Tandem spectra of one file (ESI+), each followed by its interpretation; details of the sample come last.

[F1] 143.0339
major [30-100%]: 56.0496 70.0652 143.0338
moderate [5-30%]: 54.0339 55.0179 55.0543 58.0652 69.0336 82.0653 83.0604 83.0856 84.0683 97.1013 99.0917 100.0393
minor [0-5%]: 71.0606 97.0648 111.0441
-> Fragments with one fitting formula: 69.0336 C4H5O+, 55.0543 C4H7+, 55.0179 C3H3O+. The spectrum may be mixed. Retention 9.4 min. Collision energy 35.

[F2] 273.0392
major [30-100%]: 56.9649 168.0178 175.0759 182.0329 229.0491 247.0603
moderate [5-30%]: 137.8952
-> Losses from the precursor: CO2 to 229.0491. Ion formula C14H9O6+; adduct and structure open. May be an in-source fragment. Some main peaks are unassigned, so the spectrum may be mixed. Retention 9.5 min. Collision energy 35.

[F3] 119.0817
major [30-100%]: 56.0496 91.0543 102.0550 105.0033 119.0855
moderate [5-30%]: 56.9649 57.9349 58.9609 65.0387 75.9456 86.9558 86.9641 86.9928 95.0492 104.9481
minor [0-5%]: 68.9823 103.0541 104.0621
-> Losses from the precursor: NH3 to 102.0550. Likely formula C4H10N2O2 ([M+H]+, ion C4H11N2O2+). The spectrum may be mixed. Retention 9.4 min. Collision energy 35.

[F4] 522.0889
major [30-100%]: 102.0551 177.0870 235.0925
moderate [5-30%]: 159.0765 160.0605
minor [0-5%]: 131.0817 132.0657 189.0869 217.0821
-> Fragments with one fitting formula: 160.0605 C6H10NO4+, 159.0765 C6H11N2O3+, 102.0551 C4H8NO2+. Retention 9.5 min. Collision energy 35.

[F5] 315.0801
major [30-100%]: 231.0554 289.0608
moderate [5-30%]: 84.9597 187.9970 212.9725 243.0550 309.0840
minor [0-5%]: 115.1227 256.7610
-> Ion formula C10H16N2NaO8+; adduct and structure open. This scan alone may not settle the call. Some main peaks are unassigned, so the spectrum may be mixed. Retention 9.5 min. Collision energy 35.

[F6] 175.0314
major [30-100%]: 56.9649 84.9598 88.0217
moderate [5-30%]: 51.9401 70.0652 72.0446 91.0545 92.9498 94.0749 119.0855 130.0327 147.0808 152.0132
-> Possibly a dimer of the ion at 88.0217. The spectrum may be mixed. Retention 9.5 min. Collision energy 35.

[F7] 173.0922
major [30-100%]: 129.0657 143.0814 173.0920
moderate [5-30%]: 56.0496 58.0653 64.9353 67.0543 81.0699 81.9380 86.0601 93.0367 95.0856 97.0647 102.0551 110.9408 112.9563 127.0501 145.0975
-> Losses from the precursor: CO to 145.0975, CH2O to 143.0814, C2H6O to 127.0501. Best ion formula, uncertain: C7H13N2O3+. Estimated probability 0.82. Retention 9.5 min. Collision energy 35.

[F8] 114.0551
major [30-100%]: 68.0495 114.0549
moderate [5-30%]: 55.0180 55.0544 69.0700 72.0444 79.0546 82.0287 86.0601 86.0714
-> Losses from the precursor: CO to 86.0601, CH4O to 82.0287, CH2O2 to 68.0495. Likely formula C5H7NO2 ([M+H]+, ion C5H8NO2+). Estimated probability 0.72. The spectrum may be mixed. Retention 9.5 min. Collision energy 35.

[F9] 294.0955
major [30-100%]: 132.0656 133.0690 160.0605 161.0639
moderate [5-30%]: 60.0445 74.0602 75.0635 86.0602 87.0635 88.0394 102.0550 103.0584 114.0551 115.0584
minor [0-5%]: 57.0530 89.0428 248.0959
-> Fragments with one fitting formula: 160.0605 C6H10NO4+, 132.0656 C5H10NO3+, 114.0551 C5H8NO2+, 102.0550 C4H8NO2+, 88.0394 C3H6NO2+, 86.0602 C4H8NO+, 74.0602 C3H8NO+, 60.0445 C2H6NO+. The spectrum may be mixed. Retention 9.5 min. Collision energy 35.

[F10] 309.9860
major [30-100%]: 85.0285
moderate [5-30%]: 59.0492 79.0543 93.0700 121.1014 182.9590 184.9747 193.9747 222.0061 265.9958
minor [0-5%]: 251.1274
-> Fragments with one fitting formula: 93.0700 C7H9+, 85.0285 C4H5O2+, 79.0543 C6H7+, 59.0492 C3H7O+. The spectrum may be mixed. Retention 9.5 min. Collision energy 35.

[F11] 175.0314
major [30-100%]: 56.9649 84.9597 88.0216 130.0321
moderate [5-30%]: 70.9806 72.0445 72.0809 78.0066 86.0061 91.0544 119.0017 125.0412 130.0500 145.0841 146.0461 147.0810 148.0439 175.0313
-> Possibly a dimer of the ion at 88.0216. Fragments with one fitting formula: 130.0500 C5H8NO3+. The spectrum may be mixed. Retention 9.4 min. Collision energy 35.

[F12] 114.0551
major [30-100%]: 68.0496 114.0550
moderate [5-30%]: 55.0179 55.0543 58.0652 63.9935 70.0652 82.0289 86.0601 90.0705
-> Losses from the precursor: CO to 86.0601, CH4O to 82.0289, CH2O2 to 68.0496. Likely formula C5H7NO2 ([M+H]+, ion C5H8NO2+). Estimated probability 0.71. The spectrum may be mixed. Retention 9.4 min. Collision energy 35.

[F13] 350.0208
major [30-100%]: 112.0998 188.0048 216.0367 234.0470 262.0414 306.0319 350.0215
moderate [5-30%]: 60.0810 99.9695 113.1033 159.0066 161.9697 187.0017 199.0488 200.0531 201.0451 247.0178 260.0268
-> Losses from the precursor: CO2 to 306.0319. Tentative formulas, best first: C15H7F3N3O2S+, score 0.91. Retention 9.4 min. Collision energy 35.

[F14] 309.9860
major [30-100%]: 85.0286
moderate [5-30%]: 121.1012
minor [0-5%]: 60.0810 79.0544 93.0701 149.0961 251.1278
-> Fragments with one fitting formula: 85.0286 C4H5O2+. Possible markers: 85.0286 (the acylcarnitine marker). Tentative formulas, best first: C6H11NNaO8P2+, score 0.11. The spectrum may be mixed. Retention 9.4 min. Collision energy 35.

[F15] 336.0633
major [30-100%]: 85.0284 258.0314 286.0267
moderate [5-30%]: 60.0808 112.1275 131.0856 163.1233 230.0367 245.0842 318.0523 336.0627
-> Losses from the precursor: H2O to 318.0523. [M+H]+ of C16H14ClNO5; a weak lead is COC(=O)c1c(C)nc(CO)c(C(=O)O)c1-c1ccccc1Cl or something close to it. Estimated probability 0.50. Retention 9.5 min. Collision energy 35.
Possible structures for C16H14ClNO5 [M+H]+ (probability): COC(=O)c1c(C)nc(CO)c(C(=O)O)c1-c1ccccc1Cl 41% | not listed 59%

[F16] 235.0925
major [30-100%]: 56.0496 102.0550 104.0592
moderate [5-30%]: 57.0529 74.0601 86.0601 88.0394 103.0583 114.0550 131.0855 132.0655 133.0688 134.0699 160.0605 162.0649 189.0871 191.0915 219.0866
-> Losses from the precursor: C2H5NO2 to 160.0605. Tentatively Ethylenediaminetriacetic acid, O=C(O)CNCCN(CC(=O)O)CC(=O)O (C8H14N2O6, [M+H]+). Class: Carboxylic acids and derivatives. Estimated probability 0.61. Retention 9.5 min. Collision energy 35.
Possible structures for C8H14N2O6 [M+H]+ (probability): Ethylenediaminetriacetic acid, O=C(O)CNCCN(CC(=O)O)CC(=O)O 61% | not listed 39%

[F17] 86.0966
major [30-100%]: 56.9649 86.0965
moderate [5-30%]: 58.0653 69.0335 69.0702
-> Losses from the precursor: C2H4 to 58.0653. Best ion formula, uncertain: C5H12N+. The call may need more than this one scan. The spectrum may be mixed. Retention 9.4 min. Collision energy 35.

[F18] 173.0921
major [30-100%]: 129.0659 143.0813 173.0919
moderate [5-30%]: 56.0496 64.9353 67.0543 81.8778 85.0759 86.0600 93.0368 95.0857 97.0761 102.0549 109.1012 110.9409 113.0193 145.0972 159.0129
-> Losses from the precursor: CO to 145.0972, CH2O to 143.0813. Best ion formula, uncertain: C7H13N2O3+. Estimated probability 0.82. Retention 9.4 min. Collision energy 35.

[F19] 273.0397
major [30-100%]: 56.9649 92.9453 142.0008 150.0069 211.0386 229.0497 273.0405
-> Losses from the precursor: CO2 to 229.0497. Ion formula C14H9O6+; adduct and structure open. May be an in-source fragment. Some main peaks are unassigned, so the spectrum may be mixed. Retention 9.4 min. Collision energy 35.

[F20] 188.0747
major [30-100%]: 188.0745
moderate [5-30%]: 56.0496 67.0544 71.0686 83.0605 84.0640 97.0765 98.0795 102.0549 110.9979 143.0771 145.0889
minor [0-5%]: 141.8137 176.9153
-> Fragments with one fitting formula: 102.0549 C4H8NO2+, 67.0544 C5H7+, 56.0496 C3H6N+. Retention 9.4 min. Collision energy 35.

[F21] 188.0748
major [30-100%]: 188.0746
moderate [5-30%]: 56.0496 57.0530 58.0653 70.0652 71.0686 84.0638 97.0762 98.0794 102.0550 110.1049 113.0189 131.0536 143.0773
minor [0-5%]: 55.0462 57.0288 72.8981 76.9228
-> Fragments with one fitting formula: 102.0550 C4H8NO2+, 70.0652 C4H8N+, 58.0653 C3H8N+, 56.0496 C3H6N+. Possible markers: 70.0652 (proline immonium). Retention 9.5 min. Collision energy 35.

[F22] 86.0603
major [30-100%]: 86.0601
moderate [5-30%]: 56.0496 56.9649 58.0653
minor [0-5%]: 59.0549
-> Losses from the precursor: CO to 58.0653, CH2O to 56.0496. Ion formula C4H8NO+; adduct and structure open. This scan alone may not settle the call. The spectrum may be mixed. Retention 9.4 min. Collision energy 35.

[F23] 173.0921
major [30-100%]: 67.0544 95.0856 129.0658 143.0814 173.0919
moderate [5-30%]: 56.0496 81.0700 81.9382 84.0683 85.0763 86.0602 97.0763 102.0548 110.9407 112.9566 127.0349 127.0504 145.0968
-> Losses from the precursor: CO to 145.0968, CH2O to 143.0814, C2H6O to 127.0504. Best ion formula, uncertain: C7H13N2O3+. Estimated probability 0.82. Retention 9.5 min. Collision energy 35.

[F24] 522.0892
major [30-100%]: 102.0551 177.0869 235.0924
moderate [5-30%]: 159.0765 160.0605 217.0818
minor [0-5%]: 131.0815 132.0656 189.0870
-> Fragments with one fitting formula: 160.0605 C6H10NO4+, 159.0765 C6H11N2O3+, 102.0551 C4H8NO2+. Tentative formulas, best first: C14H26N3O14P2+, score 0.36. Retention 9.4 min. Collision energy 35.

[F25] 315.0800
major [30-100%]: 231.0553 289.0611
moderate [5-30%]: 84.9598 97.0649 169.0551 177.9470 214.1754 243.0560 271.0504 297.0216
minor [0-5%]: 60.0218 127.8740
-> Ion formula C10H16N2NaO8+; adduct and structure open. This scan alone may not settle the call. Some main peaks are unassigned, so the spectrum may be mixed. Retention 9.4 min. Collision energy 35.

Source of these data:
Mass spectrometer: Thermo Orbitrap ID-X tribrid
Study design: Plasma metabolomics of adult COVID-19 patients to find metabolite changes linked to disease severity (non-severe outpatients versus severe hospitalized patients).
Run type: pooled QC
Sample: material: Blood (plasma); chromatography: Reversed phase; Thermo Accucore C18 (100 2.1mm, 2.6um)
Title: Metabolomics of COVID patients
